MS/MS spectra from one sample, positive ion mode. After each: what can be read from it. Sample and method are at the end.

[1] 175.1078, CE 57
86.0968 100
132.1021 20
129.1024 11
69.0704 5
[M+H]+ of C7H14N2O3; a weak lead is 2-(carbamoylamino)-3-methylpentanoic acid, CCC(C)C(NC(N)=O)C(=O)O or something close to it. Likely class: Carboxylic acids and derivatives. RT = 63 s.
Peaks:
m/z 69.0704 C5H9+
m/z 86.0968 C5H12N+ (loss of C2H3NO3)
m/z 129.1024 C6H13N2O+ (loss of CH2O2)
m/z 132.1021 C6H14NO2+ (loss of HNCO)
Chance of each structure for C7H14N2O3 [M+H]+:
2-(carbamoylamino)-3-methylpentanoic acid, CCC(C)C(NC(N)=O)C(=O)O: 0.40
CC(C)CC(NC(N)=O)C(=O)O: 0.04
none of these: 0.56

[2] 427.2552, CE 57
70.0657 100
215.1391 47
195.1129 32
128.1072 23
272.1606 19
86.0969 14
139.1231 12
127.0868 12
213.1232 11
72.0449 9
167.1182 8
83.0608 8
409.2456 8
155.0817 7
Ion C20H35N4O6+, likely [M+H]+ of C20H34N4O6; structure open. Likely class: Polypeptides. RT = 65 s.
Peaks:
m/z 70.0657 C4H8N+
m/z 72.0449 C3H6NO+
m/z 83.0608 C4H7N2+
m/z 86.0969 C5H12N+
m/z 127.0868 C6H11N2O+
m/z 128.1072 C7H14NO+
m/z 139.1231 C8H15N2+
m/z 155.0817 C7H11N2O2+
m/z 167.1182 C9H15N2O+
m/z 195.1129 C10H15N2O2+
m/z 213.1232 C10H17N2O3+
m/z 215.1391 C10H19N2O3+
m/z 272.1606 C12H22N3O4+
m/z 409.2456 C20H33N4O5+ (loss of H2O)
Chance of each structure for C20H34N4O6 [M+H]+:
CC(=O)NC(CC(C)C)C(=O)NCC(=O)N1CCCC1C(=O)NC(C(=O)O)C(C)C (in silico): 0.12
none of these: 0.88

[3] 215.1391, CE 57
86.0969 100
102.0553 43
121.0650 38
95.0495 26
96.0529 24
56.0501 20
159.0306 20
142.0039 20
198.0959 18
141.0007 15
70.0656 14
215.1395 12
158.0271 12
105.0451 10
Ion C10H19N2O3+, likely [M+H]+ of C10H18N2O3; structure open. RT = 66 s.
Peaks:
m/z 56.0501 C3H6N+
m/z 70.0656 C4H8N+
m/z 86.0969 C5H12N+
m/z 95.0495 C6H7O+
m/z 102.0553 C4H8NO2+
m/z 105.0451 C6H5N2+
m/z 121.0650 C8H9O+ (loss of C2H10N2O2)
m/z 215.1395 C10H19N2O3+ (precursor)

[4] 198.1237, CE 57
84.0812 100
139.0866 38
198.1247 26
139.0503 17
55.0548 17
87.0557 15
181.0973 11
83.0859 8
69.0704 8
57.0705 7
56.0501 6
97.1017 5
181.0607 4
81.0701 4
Ion formula probably C9H16N3O2+. The spectrum may be mixed. RT = 67 s.
Peaks:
m/z 55.0548 C4H7+
m/z 56.0501 C3H6N+
m/z 57.0705 C4H9+
m/z 69.0704 C5H9+
m/z 83.0859 C6H11+
m/z 84.0812 C5H10N+
m/z 87.0557 C3H7N2O+
m/z 97.1017 C7H13+
m/z 139.0503 C6H7N2O2+ (loss of C3H9N)
m/z 139.0866 C7H11N2O+ (loss of C2H5NO)
m/z 181.0973 C9H13N2O2+ (loss of NH3)
m/z 198.1247 C9H16N3O2+ (precursor)

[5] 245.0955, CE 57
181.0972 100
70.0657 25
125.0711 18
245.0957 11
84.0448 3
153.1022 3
[M+H]+ of C10H16N2O3S; a weak lead is Cyclo(L-Pro-OMet), C[S+]([O-])CCC1NC(=O)C2CCCN2C1=O or something close to it. RT = 69 s.
Peaks:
m/z 70.0657 C4H8N+
m/z 125.0711 C6H9N2O+
m/z 181.0972 C9H13N2O2+ (loss of CH4OS)
m/z 245.0957 C10H17N2O3S+ (precursor)
Chance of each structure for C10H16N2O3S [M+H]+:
Cyclo(L-Pro-OMet), C[S+]([O-])CCC1NC(=O)C2CCCN2C1=O: 0.66
none of these: 0.34

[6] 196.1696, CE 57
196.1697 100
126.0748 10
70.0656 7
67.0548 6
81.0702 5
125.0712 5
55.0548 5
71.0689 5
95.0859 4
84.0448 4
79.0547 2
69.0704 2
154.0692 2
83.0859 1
Ion formula C12H22NO+; adduct and structure open. RT = 70 s.
Peaks:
m/z 55.0548 C4H7+
m/z 67.0548 C5H7+
m/z 69.0704 C5H9+
m/z 70.0656 C4H8N+
m/z 79.0547 C6H7+
m/z 81.0702 C6H9+
m/z 83.0859 C6H11+
m/z 84.0448 C4H6NO+
m/z 95.0859 C7H11+
m/z 196.1697 C12H22NO+ (precursor)

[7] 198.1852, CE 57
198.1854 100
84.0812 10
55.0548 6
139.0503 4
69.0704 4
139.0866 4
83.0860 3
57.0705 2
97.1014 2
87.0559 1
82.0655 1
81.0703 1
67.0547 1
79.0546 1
[M+H]+ of C12H23NO; best candidate, uncertain: Azacyclotridecan-2-one, O=C1CCCCCCCCCCCN1. RT = 70 s.
Peaks:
m/z 55.0548 C4H7+
m/z 57.0705 C4H9+
m/z 67.0547 C5H7+
m/z 69.0704 C5H9+
m/z 79.0546 C6H7+
m/z 81.0703 C6H9+
m/z 82.0655 C5H8N+
m/z 83.0860 C6H11+
m/z 84.0812 C5H10N+
m/z 97.1014 C7H13+
m/z 198.1854 C12H24NO+ (precursor)
Chance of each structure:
Azacyclotridecan-2-one, O=C1CCCCCCCCCCCN1 as [M+H]+: 0.63
5-aminododecanoic acid, CCCCCCCC(N)CCCC(=O)O as [M+H-H2O]+: 0.03
none of these: 0.34

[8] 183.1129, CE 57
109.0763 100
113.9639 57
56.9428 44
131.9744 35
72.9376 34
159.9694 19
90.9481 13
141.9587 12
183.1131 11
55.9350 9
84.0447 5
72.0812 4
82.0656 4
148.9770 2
Reads as inorganic or metal-containing ion. A better scan would help confirm this. The spectrum may be mixed. RT = 75 s

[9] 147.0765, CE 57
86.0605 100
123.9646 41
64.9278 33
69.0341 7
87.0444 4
[M+H]+ of C5H10N2O3; best candidate, uncertain: 4-Ureido-butyric acid, NC(=O)NCCCC(=O)O. RT = 76 s.
Peaks:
m/z 69.0341 C4H5O+ (loss of CH6N2O2)
m/z 86.0605 C4H8NO+ (loss of CH3NO2)
m/z 87.0444 C4H7O2+ (loss of CH4N2O)
Chance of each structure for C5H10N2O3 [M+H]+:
4-Ureido-butyric acid, NC(=O)NCCCC(=O)O: 0.50
none of these: 0.50

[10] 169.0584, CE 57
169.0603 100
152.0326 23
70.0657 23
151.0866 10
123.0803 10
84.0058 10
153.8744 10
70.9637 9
Ion C5H10N2NaO3+, likely [M+Na]+ of C5H10N2O3; structure open. RT = 77 s.
Peaks:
m/z 70.0657 C4H8N+ (loss of CH2NNaO3)
m/z 84.0058 CH3NNaO2+ (loss of C4H7NO)
m/z 152.0326 C5H7NNaO3+ (loss of NH3)
m/z 169.0603 C5H10N2NaO3+ (precursor)

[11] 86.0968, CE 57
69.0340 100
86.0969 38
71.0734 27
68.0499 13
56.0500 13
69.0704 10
Ion formula probably C5H12N+. The spectrum may be mixed. RT = 78 s

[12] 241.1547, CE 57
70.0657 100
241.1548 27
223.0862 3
Ion C12H21N2O3+, likely [M+H]+ of C12H20N2O3; structure open. Likely class: Carboxylic acids and derivatives. RT = 79 s.
Peaks:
m/z 70.0657 C4H8N+
m/z 241.1548 C12H21N2O3+ (precursor)
Chance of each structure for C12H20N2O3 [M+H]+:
O=C(NC1(C(=O)O)CCCCC1)C1CCCN1: 0.41
none of these: 0.59

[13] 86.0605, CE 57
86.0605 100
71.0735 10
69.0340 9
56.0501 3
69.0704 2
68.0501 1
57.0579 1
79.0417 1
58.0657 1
Ion formula probably C4H8NO+. RT = 80 s.
Peaks:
m/z 56.0501 C3H6N+ (loss of CH2O)
m/z 58.0657 C3H8N+ (loss of CO)
m/z 68.0501 C4H6N+ (loss of H2O)
m/z 69.0340 C4H5O+ (loss of NH3)
m/z 86.0605 C4H8NO+ (precursor)
Chance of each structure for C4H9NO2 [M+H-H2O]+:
gamma-Aminobutyric acid, NCCCC(=O)O: 0.30
none of these: 0.70

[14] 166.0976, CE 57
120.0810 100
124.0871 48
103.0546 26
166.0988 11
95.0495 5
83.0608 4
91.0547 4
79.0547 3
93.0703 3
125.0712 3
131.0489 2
Ion C8H12N3O+, likely [M+H]+ of C8H11N3O; structure open. The spectrum may be mixed. RT = 80 s

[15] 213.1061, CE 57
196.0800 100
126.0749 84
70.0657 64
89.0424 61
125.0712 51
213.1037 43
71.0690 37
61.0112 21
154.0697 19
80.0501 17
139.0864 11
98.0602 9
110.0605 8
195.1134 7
Ion formula C9H14N3O3+; adduct and structure open. The selected precursor is its M+1 isotope peak. RT = 82 s

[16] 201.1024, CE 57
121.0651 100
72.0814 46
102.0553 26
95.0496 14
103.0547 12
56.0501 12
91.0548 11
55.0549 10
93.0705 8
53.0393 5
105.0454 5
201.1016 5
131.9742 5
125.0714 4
Ion formula probably C12H13N2O+. The spectrum may be mixed. RT = 82 s.
Peaks:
m/z 53.0393 C4H5+
m/z 55.0549 C4H7+
m/z 56.0501 C3H6N+
m/z 91.0548 C7H7+
m/z 93.0705 C7H9+
m/z 95.0496 C6H7O+
m/z 103.0547 C8H7+ (loss of C4H6N2O)
m/z 105.0454 C6H5N2+ (loss of C6H8O)
m/z 121.0651 C8H9O+ (loss of C4H4N2)
m/z 201.1016 C12H13N2O+ (precursor)

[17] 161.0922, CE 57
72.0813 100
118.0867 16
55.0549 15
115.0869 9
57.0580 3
[M+H]+ of C6H12N2O3, probably N-carbamoyl-valine, CC(C)C(NC(N)=O)C(=O)O. RT = 82 s.
Peaks:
m/z 55.0549 C4H7+
m/z 72.0813 C4H10N+ valine immonium
m/z 115.0869 C5H11N2O+ (loss of CH2O2)
m/z 118.0867 C5H12NO2+ (loss of HNCO)
Chance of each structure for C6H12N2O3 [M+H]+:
N-carbamoyl-valine, CC(C)C(NC(N)=O)C(=O)O: 0.80
none of these: 0.20

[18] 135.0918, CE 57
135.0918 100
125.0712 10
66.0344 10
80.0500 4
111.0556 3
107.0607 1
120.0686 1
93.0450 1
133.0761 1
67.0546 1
Ion C8H11N2+, likely [M+H]+ of C8H10N2; structure open. RT = 83 s.
Peaks:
m/z 66.0344 C4H4N+ (loss of C4H7N)
m/z 67.0546 C5H7+ (loss of C3H4N2)
m/z 80.0500 C5H6N+ (loss of C3H5N)
m/z 93.0450 C5H5N2+ (loss of C3H6)
m/z 107.0607 C6H7N2+ (loss of C2H4)
m/z 120.0686 C7H8N2+•
m/z 135.0918 C8H11N2+ (precursor)
Chance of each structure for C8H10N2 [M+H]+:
5,6,7,8-tetrahydroquinoxaline, c1cnc2c(n1)CCCC2: 0.13
2-Allyl-6-methylpyrazine, C=CCc1cncc(C)n1: 0.06
none of these: 0.81

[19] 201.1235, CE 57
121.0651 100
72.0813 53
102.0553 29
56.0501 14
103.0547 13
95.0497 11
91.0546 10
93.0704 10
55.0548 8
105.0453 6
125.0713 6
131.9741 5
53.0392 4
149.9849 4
[M+H]+ of C9H16N2O3; a weak lead is 1-(2-amino-3-methylbutanoyl)azetidine-2-carboxylic acid, CC(C)C(N)C(=O)N1CCC1C(=O)O or something close to it. The spectrum may be mixed. RT = 84 s.
Peaks:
m/z 53.0392 C4H5+
m/z 55.0548 C4H7+
m/z 56.0501 C3H6N+
m/z 72.0813 C4H10N+
m/z 91.0546 C7H7+
m/z 93.0704 C7H9+
m/z 95.0497 C6H7O+
m/z 102.0553 C4H8NO2+ (loss of C5H9NO)
m/z 103.0547 C8H7+ (loss of CH10N2O3)
m/z 105.0453 C6H5N2+ (loss of C3H12O3)
m/z 121.0651 C8H9O+ (loss of CH8N2O2)
m/z 125.0713 C6H9N2O+ (loss of C3H8O2)
Chance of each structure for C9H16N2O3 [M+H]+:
1-(2-amino-3-methylbutanoyl)azetidine-2-carboxylic acid, CC(C)C(N)C(=O)N1CCC1C(=O)O: 0.54
none of these: 0.46

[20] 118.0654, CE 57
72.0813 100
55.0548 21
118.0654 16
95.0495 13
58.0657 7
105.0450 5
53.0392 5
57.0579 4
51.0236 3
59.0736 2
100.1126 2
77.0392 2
Ion formula C8H8N+; adduct and structure open. A better scan would help confirm this. Some main peaks are unassigned, so the spectrum may be mixed. The spectrum may be mixed. RT = 85 s

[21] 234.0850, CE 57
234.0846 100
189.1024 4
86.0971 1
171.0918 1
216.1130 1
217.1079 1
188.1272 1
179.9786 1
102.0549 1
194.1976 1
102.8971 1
Ion formula C9H13N3NaO3+; adduct and structure open. This ion alone may not settle the call. RT = 87 s

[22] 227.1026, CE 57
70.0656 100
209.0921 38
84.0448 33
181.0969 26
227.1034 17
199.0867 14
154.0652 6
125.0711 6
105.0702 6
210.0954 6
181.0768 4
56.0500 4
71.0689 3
[M+H]+ of C10H14N2O4; a weak lead is Cyclo(Pro-Glu), O=C(O)CCC1NC(=O)C2CCCN2C1=O or something close to it. Likely class: Carboxylic acids and derivatives. RT = 89 s.
Peaks:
m/z 70.0656 C4H8N+
m/z 84.0448 C4H6NO+
m/z 105.0702 C8H9+
m/z 125.0711 C6H9N2O+
m/z 181.0969 C9H13N2O2+ (loss of CH2O2)
m/z 209.0921 C10H13N2O3+ (loss of H2O)
m/z 227.1034 C10H15N2O4+ (precursor)
Chance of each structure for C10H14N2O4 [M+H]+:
Cyclo(Pro-Glu), O=C(O)CCC1NC(=O)C2CCCN2C1=O: 0.59
CC(C(=O)O)N1CC(=O)N2CCCC2C1=O: 0.03
none of these: 0.38

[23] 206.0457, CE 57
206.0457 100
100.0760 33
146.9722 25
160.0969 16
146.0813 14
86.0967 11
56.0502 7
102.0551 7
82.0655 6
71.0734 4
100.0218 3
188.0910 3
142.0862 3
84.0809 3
[M+Na]+ of C5H13NO4S, probably choline sulfate, C[N+](C)(C)CCOS(=O)(=O)[O-]. Likely class: Organic sulfuric acids and derivatives. RT = 89 s.
Peaks:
m/z 56.0502 C3H6N+
m/z 82.0655 C5H8N+
m/z 84.0809 C5H10N+
m/z 86.0967 C5H12N+
m/z 100.0218 C4H6NS+
m/z 100.0760 C5H10NO+
m/z 102.0551 C4H8NO2+
m/z 146.9722 C2H4NaO4S+ (loss of C3H9N)
m/z 206.0457 C5H13NNaO4S+ (precursor)
Chance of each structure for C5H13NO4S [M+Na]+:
choline sulfate, C[N+](C)(C)CCOS(=O)(=O)[O-]: 0.72
none of these: 0.28

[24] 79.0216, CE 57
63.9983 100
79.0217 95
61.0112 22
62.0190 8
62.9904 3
[M+H]+ of C2H6OS: Dimethyl sulfoxide, C[S+](C)[O-]. RT = 90 s.
Peaks:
m/z 61.0112 C2H5S+ (loss of H2O)
m/z 79.0217 C2H7OS+ (precursor)
Chance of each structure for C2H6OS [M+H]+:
Dimethyl sulfoxide, C[S+](C)[O-]: 0.90
none of these: 0.10

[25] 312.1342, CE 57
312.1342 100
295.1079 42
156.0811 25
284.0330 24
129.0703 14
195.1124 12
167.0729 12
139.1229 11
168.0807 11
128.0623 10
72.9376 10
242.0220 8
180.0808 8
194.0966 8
Ion formula probably C17H18N3O3+. The call may need more than this one scan. RT = 90 s.
Peaks:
m/z 128.0623 C10H8+•
m/z 129.0703 C10H9+
m/z 156.0811 C11H10N+
m/z 167.0729 C12H9N+•
m/z 168.0807 C12H10N+
m/z 180.0808 C13H10N+
m/z 194.0966 C14H12N+
m/z 295.1079 C17H15N2O3+ (loss of NH3)
m/z 312.1342 C17H18N3O3+ (precursor)

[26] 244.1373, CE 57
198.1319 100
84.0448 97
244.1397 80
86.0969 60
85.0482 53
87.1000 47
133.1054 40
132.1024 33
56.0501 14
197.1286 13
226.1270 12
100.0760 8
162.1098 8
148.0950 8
Ion formula C11H19N2O4+; adduct and structure open. The selected precursor is its M+1 isotope peak. RT = 92 s

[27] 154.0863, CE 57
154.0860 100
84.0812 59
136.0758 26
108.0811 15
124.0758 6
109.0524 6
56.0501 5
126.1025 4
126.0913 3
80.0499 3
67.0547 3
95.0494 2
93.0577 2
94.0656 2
Ion C8H12NO2+, likely [M+H]+ of C8H11NO2; structure open. The spectrum may be mixed. RT = 93 s.
Peaks:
m/z 56.0501 C3H6N+ (loss of C5H6O2)
m/z 67.0547 C5H7+ (loss of C3H5NO2)
m/z 80.0499 C5H6N+ (loss of C3H6O2)
m/z 84.0812 C5H10N+ (loss of C3H2O2)
m/z 108.0811 C7H10N+ (loss of CH2O2)
m/z 124.0758 C7H10NO+ (loss of CH2O)
m/z 126.0913 C7H12NO+ (loss of CO)
m/z 136.0758 C8H10NO+ (loss of H2O)
m/z 154.0860 C8H12NO2+ (precursor)

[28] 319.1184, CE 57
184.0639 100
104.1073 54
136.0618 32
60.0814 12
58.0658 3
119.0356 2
Small ions: 136.0618 C5H6N5+, 104.1073 C5H14NO+, 60.0814 C3H10N+. Formula candidates: C10H19N6O4S+, score 0.12. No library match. RT = 95 s

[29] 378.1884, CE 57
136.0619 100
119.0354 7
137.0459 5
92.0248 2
Small ions: 137.0459 C5H5N4O+, 136.0619 C5H6N5+, 119.0354 C5H3N4+. Formula candidates: C16H24N7O4+, score 0.22. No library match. RT = 96 s

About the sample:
Mass spectrometer: Thermo Q Exactive HF hybrid Orbitrap
Material: bacterial growth medium
Medium: Brain Heart Infusion
Treatment: Buspironehydrochloride
Dose: 20 µM
Run type: medium control
Sample metadata: sample source: bacterial growth media
Data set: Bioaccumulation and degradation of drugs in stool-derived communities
